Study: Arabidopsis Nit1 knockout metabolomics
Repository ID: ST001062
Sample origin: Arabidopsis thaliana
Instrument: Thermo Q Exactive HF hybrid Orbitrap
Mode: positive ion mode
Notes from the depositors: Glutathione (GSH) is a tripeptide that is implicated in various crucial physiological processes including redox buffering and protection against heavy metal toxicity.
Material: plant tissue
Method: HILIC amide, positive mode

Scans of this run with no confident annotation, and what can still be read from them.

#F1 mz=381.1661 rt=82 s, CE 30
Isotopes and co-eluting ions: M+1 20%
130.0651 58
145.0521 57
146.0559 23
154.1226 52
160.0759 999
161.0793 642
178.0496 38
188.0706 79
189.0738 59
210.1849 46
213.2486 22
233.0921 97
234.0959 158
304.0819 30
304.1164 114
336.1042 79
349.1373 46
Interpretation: Best ion formula, uncertain: C18H25N2O7+. (p = 0.63).
Peak formulas, by exact mass: 233.0921 C12H13N2O3+ (loss of C6H12O4); 188.0706 C11H10NO2+ (loss of C7H15NO5); 160.0759 C10H10NO+; 154.1226 C9H16NO+; 130.0651 C9H8N+

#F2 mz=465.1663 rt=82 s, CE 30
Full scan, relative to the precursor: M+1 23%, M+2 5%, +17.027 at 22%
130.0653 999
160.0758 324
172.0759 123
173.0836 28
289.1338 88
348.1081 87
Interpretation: Best ion formula, uncertain: C25H25N2O7+. (p = 0.66).
Peak formulas, by exact mass: 348.1081 C17H18NO7+ (loss of C8H7N); 289.1338 C19H17N2O+ (loss of C6H8O6); 172.0759 C11H10NO+; 160.0758 C10H10NO+; 130.0653 C9H8N+

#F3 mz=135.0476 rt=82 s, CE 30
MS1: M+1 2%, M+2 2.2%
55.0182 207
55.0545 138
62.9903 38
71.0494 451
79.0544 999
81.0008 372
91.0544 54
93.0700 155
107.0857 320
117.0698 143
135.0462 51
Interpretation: Composition C5H11O2S+; not identified further. This scan alone may not settle the call.

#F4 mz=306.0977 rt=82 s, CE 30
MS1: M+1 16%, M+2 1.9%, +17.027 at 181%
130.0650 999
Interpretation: Composition C15H16NO6+; not identified further. This ion alone may not settle the call. (p = 0.95).
Peak formulas, by exact mass: 130.0650 C9H8N+ (loss of C6H8O6)

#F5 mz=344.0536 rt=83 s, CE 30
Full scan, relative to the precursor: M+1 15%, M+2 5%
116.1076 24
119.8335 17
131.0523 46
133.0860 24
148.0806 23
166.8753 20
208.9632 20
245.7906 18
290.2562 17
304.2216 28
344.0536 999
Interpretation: Composition C15H15KNO6+; not identified further. This ion alone may not settle the call.

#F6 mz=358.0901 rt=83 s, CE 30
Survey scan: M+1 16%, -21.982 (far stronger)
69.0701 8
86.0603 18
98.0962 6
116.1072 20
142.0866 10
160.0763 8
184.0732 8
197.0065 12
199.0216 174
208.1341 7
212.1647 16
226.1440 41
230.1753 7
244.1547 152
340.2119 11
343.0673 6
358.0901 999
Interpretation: Composition C16H17NNaO7+; not identified further. This ion alone may not settle the call.

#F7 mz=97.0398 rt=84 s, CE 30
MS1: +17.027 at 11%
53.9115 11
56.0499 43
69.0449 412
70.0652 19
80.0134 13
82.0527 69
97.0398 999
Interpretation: Ion C4H5N2O+, likely [M+H]+ of C4H4N2O; structure open. This scan alone may not settle the call. (p = 0.86).
Possible structures for C4H4N2O [M+H]+ (probability): 1H-imidazole-5-carbaldehyde, O=Cc1cnc[nH]1 (12%); something else (88%)
Peak formulas, by exact mass: 97.0398 C4H5N2O+ (precursor); 69.0449 C3H5N2+ (loss of CO)

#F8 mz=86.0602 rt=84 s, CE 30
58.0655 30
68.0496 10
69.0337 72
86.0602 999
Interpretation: [M+H]+ of C4H7NO; best candidate, uncertain: 2-Pyrrolidinone, OC1=NCCC1. This scan alone may not settle the call. (p = 0.62).
Possible structures (probability): 2-Pyrrolidinone, OC1=NCCC1 as [M+H]+ (62%); gamma-Aminobutyric acid, NCCCC(=O)O as [M+H-H2O]+ (5%); something else (33%)
Peak formulas, by exact mass: 86.0602 C4H8NO+ (precursor); 69.0337 C4H5O+ (loss of NH3); 68.0496 C4H6N+ (loss of H2O); 58.0655 C3H8N+ (loss of CO)
